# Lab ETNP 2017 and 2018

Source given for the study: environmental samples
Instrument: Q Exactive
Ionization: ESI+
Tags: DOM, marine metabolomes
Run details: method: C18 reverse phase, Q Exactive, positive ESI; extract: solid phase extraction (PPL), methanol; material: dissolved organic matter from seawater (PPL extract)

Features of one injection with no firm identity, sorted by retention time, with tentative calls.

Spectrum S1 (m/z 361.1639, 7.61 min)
361.1628/100[C20H25O6+ precursor] 343.1907/18 343.1536/18[C20H23O5+] 297.1487/13[C19H21O3+]
269.1538/11[C18H21O2+] 301.1800/10 297.1850/10 315.1589/10[C19H23O4+]
315.1960/8 255.1389/8[C17H19O2+] 171.1168/8[C13H15+] 301.1438/7[C18H21O4+]
209.1328/7[C16H17+] 107.0857/6[C8H11+] 119.0855/6[C9H11+] 121.1013/6[C9H13+]
325.1803/6 169.1018/6[C13H13+] 93.0701/6[C7H9+] 197.1324/6[C15H17+]
195.1175/6[C15H15+] 223.1487/5[C17H19+] 213.1274/5[C15H17O+] 287.1649/5[C18H23O3+]
133.1013/5[C10H13+] 227.1436/5[C16H19O+] 95.0857/5[C7H11+] 283.1327/5[C18H19O3+]
ID: Likely formula C20H24O6 ([M+H]+, ion C20H25O6+).

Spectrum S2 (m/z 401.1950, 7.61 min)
401.1953/100[C23H29O6+ precursor] 383.1832/17 355.1893/12 383.2241/10
337.1797/9[C22H25O3+] 119.0859/8[C9H11+] 123.0806/8[C8H11O+] 157.1014/8[C12H13+]
365.2113/7 295.1674/7 360.1475/7 145.1006/7[C11H13+]
173.0959/7[C12H13O+] 309.1857/7[C21H25O2+] 357.1681/6 121.1012/6[C9H13+]
239.1431/6[C17H19O+] 105.0699/6[C8H9+] 135.0806/6[C9H11O+] 337.2161/6
360.1878/6 383.1448/6 131.0861/6[C10H11+] 147.1168/6[C11H15+]
95.0855/5[C7H11+] 169.1013/5[C13H13+] 159.0812/5[C11H11O+] 309.1457/5
ID: Likely formula C23H28O6 ([M+H]+, ion C23H29O6+). A better scan would help confirm this.
Ranked candidates for C23H28O6 [M+H]+: CC12CCC(=O)C=C1CC(C(=O)O)C1C3CCC4(CCC(=O)O4)C3(C)CC3OC312 0.34; CC12CC3OC34C(C3CC5(CC(=O)CCC54C)OC3=O)C1CCC21CCC(=O)O1 0.12; CC12CCC(=O)C=C1C(O)C1C(=O)OC23CCC2(C)C(CCC24CCC(=O)O4)C13 0.08; CC12CCC(=O)C=C1CC(C(=O)O)C1C2C(=O)CC2(C)C1CCC21CCC(=O)O1 0.06; CC12CCC(=O)C=C1C(O)C(C(=O)O)C1C2=CCC2(C)C1CCC21CCC(=O)O1 0.03; something else 0.37

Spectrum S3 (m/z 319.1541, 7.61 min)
319.1533/100[C18H23O5+ precursor] 301.1804/44 301.1438/43[C18H21O4+] 273.1501/28
283.1694/26 273.1815/23 213.1272/21[C15H17O+] 157.1014/21[C12H13+]
185.1324/21[C14H17+] 171.1171/20[C13H15+] 255.1739/19 159.1167/19[C12H15+]
119.0856/19[C9H11+] 227.1433/17[C16H19O+] 145.1011/17[C11H13+] 259.1324/16[C16H19O3+]
241.1227/15[C16H17O2+] 217.1224/15[C14H17O2+] 259.1700/15 143.0859/15[C11H11+]
255.1389/15[C17H19O2+] 121.1013/15[C9H13+] 107.0856/14[C8H11+] 175.1119/14[C12H15O+]
231.1381/14[C15H19O2+] 203.1067/14[C13H15O2+] 173.1325/14[C13H17+] 133.1014/13[C10H13+]
ID: The ion is C18H23O5+.

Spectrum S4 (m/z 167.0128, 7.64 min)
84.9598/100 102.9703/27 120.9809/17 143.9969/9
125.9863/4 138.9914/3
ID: Reads as inorganic or metal-containing ion.

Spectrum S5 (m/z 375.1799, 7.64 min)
375.1790/100[C21H27O6+ precursor] 357.1688/20 329.1750/12[C20H25O4+] 311.1638/11[C20H23O3+]
339.1615/9 269.1537/8[C18H21O2+] 339.1954/8 357.2067/8
297.1484/8[C19H21O3+] 145.1013/7[C11H13+] 107.0856/7[C8H11+] 283.1690/7[C19H23O2+]
209.1326/6[C16H17+] 123.0805/6[C8H11O+] 119.0857/6[C9H11+] 213.1275/6[C15H17O+]
211.1118/6[C15H15O+] 241.1227/5[C16H17O2+] 171.1169/5[C13H15+] 237.1271/5[C17H17O+]
121.1011/5[C9H13+] 343.1544/5[C20H23O5+] 223.1486/5[C17H19+] 265.1587/5[C19H21O+]
199.1121/5[C14H15O+] 195.1180/5[C15H15+] 157.1011/5[C12H13+] 311.1983/5
ID: Likely formula C21H26O6 ([M+H]+, ion C21H27O6+).

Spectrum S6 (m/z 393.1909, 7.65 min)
393.1925/100[C21H29O7+ precursor] 375.1772/54 329.1750/35[C20H25O4+] 376.1817/33
315.1581/28 357.1695/26[C21H25O5+] 311.1650/25[C20H23O3+] 347.1869/24
145.1009/23[C11H13+] 269.1542/22[C18H21O2+] 121.1011/21[C9H13+] 287.1640/21[C18H23O3+]
358.1715/21 283.1697/20[C19H23O2+] 301.1803/20[C19H25O3+] 119.0858/19[C9H11+]
123.0807/19[C8H11O+] 157.1013/19[C12H13+] 357.2079/18 109.1011/18[C8H13+]
255.1741/17[C18H23O+] 107.0858/16[C8H11+] 375.2175/16 301.1442/16[C18H21O4+]
227.1433/16[C16H19O+] 255.1377/15[C17H19O2+] 161.0962/15[C11H13O+] 333.1701/15[C19H25O5+]
ID: Likely formula C21H28O7 ([M+H]+, ion C21H29O7+). Class: Prenol lipids.

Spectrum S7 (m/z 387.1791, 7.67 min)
387.1787/100[C20H28NaO6+ precursor] 277.2168/13 121.1012/8[C9H13+] 369.2086/7
369.1694/7 95.0856/7[C7H11+] 113.0964/7[C7H13O+] 81.0702/6[C6H9+]
295.2270/6 284.2590/6 341.1754/6 107.0856/6[C8H11+]
109.1012/5[C8H13+] 147.1170/5[C11H15+] 93.0701/5[C7H9+] 343.1894/4
133.1014/4[C10H13+] 119.0856/4[C9H11+] 159.1169/4[C12H15+] 149.0962/4[C10H13O+]
165.1275/4[C11H17O+] 341.2117/4 209.1328/4[C16H17+] 295.1696/4[C20H23O2+]
83.0493/4[C5H7O+] 131.0852/4[C10H11+] 325.1773/4[C19H26NaO3+] 346.1713/4
ID: Likely formula C20H28O6 ([M+Na]+, ion C20H28NaO6+).

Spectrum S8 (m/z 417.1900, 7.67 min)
417.1887/100[C23H29O7+ precursor] 399.1738/13 399.2194/9 119.0858/7[C9H11+]
381.1679/6 353.2115/6 145.1014/6[C11H13+] 95.0857/6[C7H11+]
197.1326/6[C15H17+] 133.1012/5[C10H13+] 371.1824/5 121.1012/5[C9H13+]
297.1492/5[C19H21O3+] 373.2022/5[C22H29O5+] 171.1169/5[C13H15+] 381.2079/5
175.0755/5[C11H11O2+] 131.0859/5[C10H11+] 151.0753/5[C9H11O2+] 225.1275/5[C16H17O+]
307.1707/5 325.1795/5[C21H25O3+] 83.0494/5[C5H7O+] 297.1851/4[C20H25O2+]
376.1834/4 161.0958/4[C11H13O+] 293.1553/4 223.1491/4[C17H19+]
ID: Best ion formula, uncertain: C23H29O7+. A better scan would help confirm this.

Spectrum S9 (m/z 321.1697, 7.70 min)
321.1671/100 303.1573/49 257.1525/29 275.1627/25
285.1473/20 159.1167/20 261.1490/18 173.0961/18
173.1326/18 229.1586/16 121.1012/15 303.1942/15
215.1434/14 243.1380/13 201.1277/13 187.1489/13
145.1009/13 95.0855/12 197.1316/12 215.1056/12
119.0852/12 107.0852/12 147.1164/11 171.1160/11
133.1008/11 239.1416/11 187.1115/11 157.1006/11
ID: Neutral losses: C2H4O2 to 261.1490, C6H10O5 to 159.1167. Small ions: 173.1326 C13H17+, 159.1167 C12H15+, 145.1009 C11H13+, 121.1012 C9H13+, 119.0852 C9H11+, 107.0852 C8H11+, 95.0855 C7H11+.

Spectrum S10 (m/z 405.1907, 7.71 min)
405.1893/100[C22H29O7+ precursor] 277.2166/47 387.1754/25 95.0855/21[C7H11+]
107.0857/19[C8H11+] 295.2281/17 341.1749/15[C21H25O4+] 121.1013/15[C9H13+]
133.1014/13[C10H13+] 323.1634/12 93.0699/11[C7H9+] 81.0702/11[C6H9+]
159.1169/11[C12H15+] 113.0963/11[C7H13O+] 119.0858/11[C9H11+] 359.1870/10
341.2117/10 369.1697/10[C22H25O5+] 109.1012/10[C8H13+] 145.1015/10[C11H13+]
105.0699/10[C8H9+] 239.1429/10[C17H19O+] 295.1703/9[C20H23O2+] 149.0966/9[C10H13O+]
161.1330/8[C12H17+] 165.1275/8[C11H17O+] 197.1328/8[C15H17+] 369.2630/8
ID: Likely formula C22H28O7 ([M+H]+, ion C22H29O7+).

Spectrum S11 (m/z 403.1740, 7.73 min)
403.1731/100[C22H27O7+ precursor] 385.2046/13 339.1961/10 357.2081/9
385.1626/9 209.1328/7[C16H17+] 157.1014/7[C12H13+] 367.1534/7[C22H23O5+]
325.1793/6[C21H25O3+] 367.1909/6 269.1539/6[C18H21O2+] 159.1169/6[C12H15+]
359.1822/6 195.1165/6[C15H15+] 107.0856/6[C8H11+] 121.1014/6[C9H13+]
171.1174/6[C13H15+] 119.0856/6[C9H11+] 357.1680/6 93.0700/6[C7H9+]
321.1855/5 297.1506/5 341.1733/5 367.2294/5
297.1832/5 255.1391/5[C17H19O2+] 81.0703/5[C6H9+] 95.0857/5[C7H11+]
ID: Best ion formula, uncertain: C22H27O7+. A better scan would help confirm this.

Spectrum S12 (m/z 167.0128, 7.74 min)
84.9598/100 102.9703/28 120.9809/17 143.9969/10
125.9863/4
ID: Reads as inorganic or metal-containing ion.

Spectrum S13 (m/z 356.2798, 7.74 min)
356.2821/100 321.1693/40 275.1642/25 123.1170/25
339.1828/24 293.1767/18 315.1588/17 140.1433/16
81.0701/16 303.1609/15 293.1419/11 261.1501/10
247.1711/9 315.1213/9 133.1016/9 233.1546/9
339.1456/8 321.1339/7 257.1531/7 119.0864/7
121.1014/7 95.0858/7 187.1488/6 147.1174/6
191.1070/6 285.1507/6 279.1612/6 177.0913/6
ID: Small ions: 147.1174 C11H15+, 140.1433 C9H18N+, 133.1016 C10H13+, 123.1170 C9H15+, 121.1014 C9H13+, 95.0858 C7H11+, 81.0701 C6H9+.

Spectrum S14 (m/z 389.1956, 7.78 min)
389.1954/100[C22H29O6+ precursor] 371.1859/26[C22H27O5+] 343.1917/16 353.1746/15[C22H25O4+]
325.1799/13[C21H25O3+] 311.1646/10[C20H23O3+] 283.1700/9[C19H23O2+] 297.1861/8
145.1013/8[C11H13+] 175.1116/7[C12H15O+] 109.0649/7[C7H9O+] 93.0699/7[C7H9+]
211.1119/7[C15H15O+] 119.0857/7[C9H11+] 95.0857/6[C7H11+] 239.1434/6[C17H19O+]
133.1010/6[C10H13+] 159.1169/6[C12H15+] 173.0965/6[C12H13O+] 325.2150/6
371.1461/6 269.1532/6[C18H21O2+] 109.1013/6[C8H13+] 209.1329/6[C16H17+]
225.1284/6[C16H17O+] 327.1948/6[C21H27O3+] 227.1076/6[C15H15O2+] 345.1667/6
ID: Likely formula C22H28O6 ([M+H]+, ion C22H29O6+).

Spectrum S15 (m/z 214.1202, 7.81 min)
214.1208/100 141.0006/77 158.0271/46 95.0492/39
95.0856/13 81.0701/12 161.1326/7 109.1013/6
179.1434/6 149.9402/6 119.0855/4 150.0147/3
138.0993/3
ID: The ion is C12H17NNaO+. Another ion of the same compound would help confirm this.

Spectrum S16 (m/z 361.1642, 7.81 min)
361.1628/100[C20H25O6+ precursor] 343.1891/26 343.1546/23[C20H23O5+] 315.1589/19[C19H23O4+]
297.1848/18 297.1488/15[C19H21O3+] 315.1957/12 269.1534/12[C18H21O2+]
325.1807/11 171.1171/11[C13H15+] 157.1016/11[C12H13+] 145.1013/10[C11H13+]
161.0963/9[C11H13O+] 119.0855/9[C9H11+] 255.1382/9[C17H19O2+] 185.1329/9[C14H17+]
159.1168/9[C12H15+] 173.1323/9[C13H17+] 107.0856/8[C8H11+] 149.0963/8[C10H13O+]
209.1331/8[C16H17+] 243.1387/8[C16H19O2+] 299.1643/8[C19H23O3+] 325.1429/8[C20H21O4+]
213.1281/8[C15H17O+] 105.0701/7[C8H9+] 241.1223/7[C16H17O2+] 301.1444/7[C18H21O4+]
ID: Likely formula C20H24O6 ([M+H]+, ion C20H25O6+).

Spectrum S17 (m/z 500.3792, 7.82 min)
117.0911/100[C6H13O2+] 175.1331/39[C9H19O3+] 233.1750/13[C12H25O4+] 115.0754/13[C6H11O2+]
99.0805/5[C6H11O+] 483.3551/5 101.0961/4 291.2166/3
87.0441/3 251.1867/3
ID: [M+NH4]+ of C24H50O9, probably PPG (8), CC(O)COC(C)COC(C)COC(C)COC(C)COC(C)COC(C)COC(C)CO. Class: Organooxygen compounds.
Ranked candidates for C24H50O9 [M+NH4]+: PPG (8), CC(O)COC(C)COC(C)COC(C)COC(C)COC(C)COC(C)COC(C)CO 0.77; OCCCOCCCOCCCOCCCOCCCOCCCOCCCOCCCO 0.05; CC(O)COC(C)COC(C)COC(C)COCC(C)OCC(C)OCC(C)OCC(C)O 0.04; something else 0.14

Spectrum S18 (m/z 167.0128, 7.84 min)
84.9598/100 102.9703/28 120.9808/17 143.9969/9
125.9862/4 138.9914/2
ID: Reads as inorganic or metal-containing ion.

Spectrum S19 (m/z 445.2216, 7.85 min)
107.0854/100[C8H11+] 409.2002/100[C25H29O5+] 427.2160/85 95.0859/83[C7H11+]
177.0908/77[C11H13O2+] 381.2059/75[C24H29O4+] 93.0698/73[C7H9+] 427.1680/71
157.1009/69[C12H13+] 223.1119/68[C16H15O+] 363.1938/66 255.1376/65[C17H19O2+]
121.1013/63[C9H13+] 404.1784/62 111.0803/57[C7H11O+] 119.0860/56[C9H11+]
159.0804/56[C11H11O+] 253.1213/56 161.0968/53[C11H13O+] 109.1008/51[C8H13+]
199.1122/51[C14H15O+] 401.1921/48 125.0960/48[C8H13O+] 229.1231/47[C15H17O2+]
225.1271/47[C16H17O+] 227.1083/46 173.0958/46[C12H13O+] 335.2022/46
ID: Best ion formula, uncertain: C25H33O7+.
